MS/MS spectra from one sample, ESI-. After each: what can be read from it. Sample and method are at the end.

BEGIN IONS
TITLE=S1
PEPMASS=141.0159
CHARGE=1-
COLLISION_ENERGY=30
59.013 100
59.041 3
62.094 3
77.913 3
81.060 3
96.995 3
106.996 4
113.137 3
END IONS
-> The ion is CH5N2O6-. Possibly formed in the source. Some main peaks are unassigned, so the spectrum may be mixed. Retention 700 s.

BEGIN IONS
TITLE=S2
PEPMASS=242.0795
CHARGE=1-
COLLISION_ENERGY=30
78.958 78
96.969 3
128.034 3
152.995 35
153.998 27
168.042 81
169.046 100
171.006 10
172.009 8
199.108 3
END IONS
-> The ion is C7H17NO6P-. Confidence 0.98. Retention 700 s.
Peak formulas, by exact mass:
- 171.006: C3H8O6P- loss of C4H9N
- 168.042: C4H11NO4P- loss of C3H6O2
- 152.995: C3H6O5P- loss of C4H11NO
- 78.958: O3P-

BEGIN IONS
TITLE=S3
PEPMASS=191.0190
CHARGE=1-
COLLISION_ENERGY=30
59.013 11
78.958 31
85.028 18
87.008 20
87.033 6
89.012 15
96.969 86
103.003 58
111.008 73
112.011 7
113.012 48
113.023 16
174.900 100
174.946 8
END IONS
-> The ion is C6H7O7-. Some main peaks are unassigned, so the spectrum may be mixed. Retention 701 s.

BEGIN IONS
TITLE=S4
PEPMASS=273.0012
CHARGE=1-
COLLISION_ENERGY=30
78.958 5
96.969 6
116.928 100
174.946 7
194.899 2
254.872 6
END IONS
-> Ion C6H10O10P-, likely [M-H]- of C6H11O10P; structure open. Some main peaks are unassigned, so the spectrum may be mixed. Retention 701 s.

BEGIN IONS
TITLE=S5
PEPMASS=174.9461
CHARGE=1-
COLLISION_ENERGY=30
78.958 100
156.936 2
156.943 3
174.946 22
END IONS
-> Reads as inorganic or metal-containing ion. Confidence 0.80. Retention 701 s.

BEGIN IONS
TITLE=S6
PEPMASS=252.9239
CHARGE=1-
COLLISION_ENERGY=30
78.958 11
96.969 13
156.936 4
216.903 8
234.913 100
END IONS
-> Reads as inorganic or metal-containing ion. Confidence 0.80. Retention 701 s.

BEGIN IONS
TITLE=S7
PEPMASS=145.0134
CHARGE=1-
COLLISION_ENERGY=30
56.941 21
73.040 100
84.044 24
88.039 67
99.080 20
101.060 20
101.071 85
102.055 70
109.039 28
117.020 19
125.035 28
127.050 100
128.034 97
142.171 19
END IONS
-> Best ion formula, uncertain: C5H5O5-. Another ion of the same compound would help confirm this. Some main peaks are unassigned, so the spectrum may be mixed. The spectrum may be mixed. Retention 702 s.

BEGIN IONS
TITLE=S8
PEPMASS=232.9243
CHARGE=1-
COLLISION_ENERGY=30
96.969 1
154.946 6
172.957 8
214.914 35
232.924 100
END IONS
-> Reads as inorganic or metal-containing ion. Confidence 0.80. Retention 702 s.

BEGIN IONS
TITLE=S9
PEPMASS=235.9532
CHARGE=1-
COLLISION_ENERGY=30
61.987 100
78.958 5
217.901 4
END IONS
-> Reads as inorganic or metal-containing ion. This scan alone may not settle the call. Confidence 0.78. Retention 703 s.

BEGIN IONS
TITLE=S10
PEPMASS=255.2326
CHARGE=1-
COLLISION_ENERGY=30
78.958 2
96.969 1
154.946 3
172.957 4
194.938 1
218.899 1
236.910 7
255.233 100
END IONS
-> Best ion formula, uncertain: C16H31O2-. Retention 703 s.

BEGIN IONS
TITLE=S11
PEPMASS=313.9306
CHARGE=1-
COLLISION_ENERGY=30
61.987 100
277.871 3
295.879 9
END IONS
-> Reads as inorganic or metal-containing ion. Confidence 0.80. Retention 704 s.

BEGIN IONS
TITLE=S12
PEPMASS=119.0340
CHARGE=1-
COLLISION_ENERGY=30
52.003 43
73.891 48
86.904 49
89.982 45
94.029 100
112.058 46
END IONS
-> Best ion formula, uncertain: C4H7O4-. Another ion of the same compound would help confirm this. Some main peaks are unassigned, so the spectrum may be mixed. Retention 704 s.

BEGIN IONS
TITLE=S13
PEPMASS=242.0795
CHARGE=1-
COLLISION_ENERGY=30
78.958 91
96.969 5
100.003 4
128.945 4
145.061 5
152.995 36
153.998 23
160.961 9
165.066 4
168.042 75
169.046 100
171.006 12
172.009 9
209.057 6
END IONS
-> The ion is C7H17NO6P-. Confidence 0.98. Retention 704 s.
Peak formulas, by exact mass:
- 171.006: C3H8O6P- loss of C4H9N
- 168.042: C4H11NO4P- loss of C3H6O2
- 165.066: C6H14O3P- loss of CH3NO3
- 152.995: C3H6O5P- loss of C4H11NO
- 100.003: C3H2NO3-
- 96.969: H2O4P-
- 78.958: O3P-

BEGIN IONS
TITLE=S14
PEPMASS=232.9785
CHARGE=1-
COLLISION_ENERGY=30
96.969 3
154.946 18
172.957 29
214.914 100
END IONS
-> Reads as inorganic or metal-containing ion. Confidence 0.80. The spectrum may be mixed. Retention 705 s.

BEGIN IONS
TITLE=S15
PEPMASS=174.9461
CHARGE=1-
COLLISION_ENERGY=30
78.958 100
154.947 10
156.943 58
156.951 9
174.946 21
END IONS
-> Reads as inorganic or metal-containing ion. Confidence 0.80. Retention 706 s.

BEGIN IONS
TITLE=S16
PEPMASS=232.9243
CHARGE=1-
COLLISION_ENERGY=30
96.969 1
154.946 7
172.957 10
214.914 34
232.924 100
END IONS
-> Reads as inorganic or metal-containing ion. Confidence 0.80. Retention 706 s.

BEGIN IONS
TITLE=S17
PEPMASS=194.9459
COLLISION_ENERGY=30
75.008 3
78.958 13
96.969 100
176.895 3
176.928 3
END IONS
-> Reads as inorganic or metal-containing ion. This scan alone may not settle the call. Confidence 0.78. Retention 707 s.

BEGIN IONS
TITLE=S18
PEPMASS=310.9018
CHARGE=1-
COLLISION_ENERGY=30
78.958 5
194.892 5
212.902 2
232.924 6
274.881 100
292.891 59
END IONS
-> Ranked ion formulas (unconfirmed): C5H5Cl2O9S- (score 0.08, explains 100%). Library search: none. Retention 708 s.

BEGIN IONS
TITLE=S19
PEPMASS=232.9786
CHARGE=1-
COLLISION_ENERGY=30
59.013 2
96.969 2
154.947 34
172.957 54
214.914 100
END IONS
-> Reads as inorganic or metal-containing ion. Confidence 0.80. The spectrum may be mixed. Retention 708 s.

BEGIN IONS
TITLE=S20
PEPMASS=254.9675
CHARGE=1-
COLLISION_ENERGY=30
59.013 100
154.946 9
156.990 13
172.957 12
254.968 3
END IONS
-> Likely salt cluster ion: C6H9O6K2-. Confidence 0.97. The spectrum may be mixed. Retention 709 s.

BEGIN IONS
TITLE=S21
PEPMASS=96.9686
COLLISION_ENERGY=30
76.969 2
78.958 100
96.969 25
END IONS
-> Reads as inorganic or metal-containing ion. Confidence 0.80. Retention 709 s.

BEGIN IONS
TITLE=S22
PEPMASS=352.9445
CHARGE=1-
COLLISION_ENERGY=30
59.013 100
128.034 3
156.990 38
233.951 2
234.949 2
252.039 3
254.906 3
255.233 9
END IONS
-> Likely salt cluster ion: C6H12O10PK2-. Confidence 0.93. Retention 710 s.

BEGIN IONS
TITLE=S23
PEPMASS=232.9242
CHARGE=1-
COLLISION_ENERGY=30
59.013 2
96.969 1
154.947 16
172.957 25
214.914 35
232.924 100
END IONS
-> Reads as inorganic or metal-containing ion. This scan alone may not settle the call. Confidence 0.78. Retention 710 s.

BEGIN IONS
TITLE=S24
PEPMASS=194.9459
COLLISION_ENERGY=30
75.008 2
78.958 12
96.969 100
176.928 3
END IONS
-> Reads as inorganic or metal-containing ion. This scan alone may not settle the call. Confidence 0.78. Retention 711 s.

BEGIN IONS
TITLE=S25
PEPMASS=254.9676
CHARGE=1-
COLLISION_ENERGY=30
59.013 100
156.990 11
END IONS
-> Likely salt cluster ion: C6H9O6K2-. Confidence 0.97. Retention 712 s.

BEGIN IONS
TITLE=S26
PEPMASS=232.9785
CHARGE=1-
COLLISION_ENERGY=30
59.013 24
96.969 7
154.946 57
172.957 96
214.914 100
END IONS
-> Reads as inorganic or metal-containing ion. Confidence 0.80. Retention 712 s.

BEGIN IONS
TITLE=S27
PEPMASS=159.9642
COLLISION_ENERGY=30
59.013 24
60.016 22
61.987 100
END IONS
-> Likely salt cluster ion: C2H3NO5K-. Confidence 0.97. Retention 712 s.

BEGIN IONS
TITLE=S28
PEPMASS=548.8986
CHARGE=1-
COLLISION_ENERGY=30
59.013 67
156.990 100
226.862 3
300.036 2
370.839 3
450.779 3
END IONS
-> Likely salt cluster ion: C6H8O14F6P2Na3-. Confidence 0.90. Retention 713 s.

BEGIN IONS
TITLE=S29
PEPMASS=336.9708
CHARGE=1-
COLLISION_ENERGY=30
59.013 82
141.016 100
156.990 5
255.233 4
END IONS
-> Likely salt cluster ion: C8H12O8NaK2-. Confidence 0.82. Retention 714 s.

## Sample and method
Source: Mus musculus
Instrument: Thermo Q Exactive HF-X Orbitrap
Treatment: fed (control)
Genotype: wild type
Material: Liver
Method: HILIC negative mode
Extract: acetonitrile/methanol/water 4/4/2
Run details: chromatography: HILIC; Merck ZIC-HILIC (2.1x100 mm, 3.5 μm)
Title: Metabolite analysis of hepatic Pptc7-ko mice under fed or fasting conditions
